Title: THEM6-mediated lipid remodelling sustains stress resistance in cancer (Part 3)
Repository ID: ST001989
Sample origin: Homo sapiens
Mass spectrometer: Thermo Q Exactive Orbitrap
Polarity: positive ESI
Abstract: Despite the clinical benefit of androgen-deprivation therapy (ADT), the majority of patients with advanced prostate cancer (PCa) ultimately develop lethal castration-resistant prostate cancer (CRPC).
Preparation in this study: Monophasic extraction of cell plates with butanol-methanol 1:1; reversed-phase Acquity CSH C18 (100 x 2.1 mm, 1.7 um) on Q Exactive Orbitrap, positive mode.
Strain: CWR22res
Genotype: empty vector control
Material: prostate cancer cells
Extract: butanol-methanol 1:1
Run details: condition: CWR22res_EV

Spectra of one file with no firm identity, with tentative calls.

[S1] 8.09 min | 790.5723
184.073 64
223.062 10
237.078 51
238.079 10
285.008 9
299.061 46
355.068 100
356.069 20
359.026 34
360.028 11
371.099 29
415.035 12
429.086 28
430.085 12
Reads as siloxane background ion. Confidence 0.95.

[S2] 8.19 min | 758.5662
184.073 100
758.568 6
Ion formula probably C42H81NO8P+. Class: Glycerophospholipids. A better scan would help confirm this. Confidence 0.81.
Peaks:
- m/z 184.073 C5H15NO4P+
- m/z 758.568 C42H81NO8P+ precursor

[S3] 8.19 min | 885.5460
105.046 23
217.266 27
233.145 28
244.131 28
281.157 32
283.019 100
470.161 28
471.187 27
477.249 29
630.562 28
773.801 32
Ion C45H83NaO13P+, likely [M+Na]+ of C45H83O13P; structure open. Class: Glycerophospholipids. Confidence 0.80.
Peaks:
- m/z 283.019 C6H13NaO9P+

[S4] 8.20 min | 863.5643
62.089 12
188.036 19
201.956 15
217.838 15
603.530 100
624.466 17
Ion C45H84O13P+, likely [M+H]+ of C45H83O13P; structure open. Class: Glycerophospholipids. Confidence 0.80.
Peaks:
- m/z 603.530 C39H71O4+

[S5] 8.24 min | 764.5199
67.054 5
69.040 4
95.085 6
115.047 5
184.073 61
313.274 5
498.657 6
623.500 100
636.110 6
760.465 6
The ion is C43H75NO8P+.

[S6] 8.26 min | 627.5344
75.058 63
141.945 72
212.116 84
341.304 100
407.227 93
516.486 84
Ion formula probably C41H71O4+. Some main peaks are unassigned, so the spectrum may be mixed.

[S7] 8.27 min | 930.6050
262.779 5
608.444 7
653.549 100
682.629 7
Ion C49H89NO13P+, likely [M+NH4]+ of C49H85O13P; structure open. Class: Glycerophospholipids. Confidence 0.81.
Peaks:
- m/z 608.444 C35H63NO5P+
- m/z 653.549 C43H73O4+

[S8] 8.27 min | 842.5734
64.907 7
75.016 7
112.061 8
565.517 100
Ion C42H85NO13P+, likely [M+NH4]+ of C42H81O13P; structure open. Class: Glycerophospholipids. Confidence 0.81.
Peaks:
- m/z 565.517 C36H69O4+

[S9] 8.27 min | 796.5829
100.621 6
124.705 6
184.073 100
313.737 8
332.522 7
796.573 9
Ion formula probably C45H83NO8P+.
Peaks:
- m/z 184.073 C5H15NO4P+
- m/z 796.573 C45H83NO8P+ precursor

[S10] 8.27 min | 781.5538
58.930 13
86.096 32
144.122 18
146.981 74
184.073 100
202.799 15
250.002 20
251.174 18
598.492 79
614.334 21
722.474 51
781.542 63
The ion is C42H80NNaO8P+. Class: Glycerophospholipids. The selected precursor is its M+1 isotope peak. Confidence 0.94.

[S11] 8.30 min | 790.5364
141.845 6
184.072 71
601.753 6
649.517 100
Ion formula probably C45H77NO8P+. Confidence 0.86.
Peaks:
- m/z 184.072 C5H15NO4P+
- m/z 649.517 C43H69O4+

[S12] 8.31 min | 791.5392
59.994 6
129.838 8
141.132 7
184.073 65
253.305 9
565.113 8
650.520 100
Ion formula probably C45H77NO8P+. The selected precursor is its M+1 isotope peak.

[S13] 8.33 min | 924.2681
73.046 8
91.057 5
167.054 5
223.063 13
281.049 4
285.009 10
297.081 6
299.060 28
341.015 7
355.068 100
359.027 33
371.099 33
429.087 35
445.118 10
Reads as siloxane background ion. Confidence 0.95.

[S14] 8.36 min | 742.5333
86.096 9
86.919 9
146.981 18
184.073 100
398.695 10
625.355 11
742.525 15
Ion formula probably C39H78NNaO8P+. This ion alone may not settle the call. Confidence 0.80.
Peaks:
- m/z 86.096 C5H12N+
- m/z 146.981 C2H5NaO4P+
- m/z 742.525 C39H78NNaO8P+ precursor

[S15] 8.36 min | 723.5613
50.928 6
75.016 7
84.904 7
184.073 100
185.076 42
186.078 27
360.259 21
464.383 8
Candidate ion formulas, none certain: C38H80N2O8P+ (79% of fragment height).
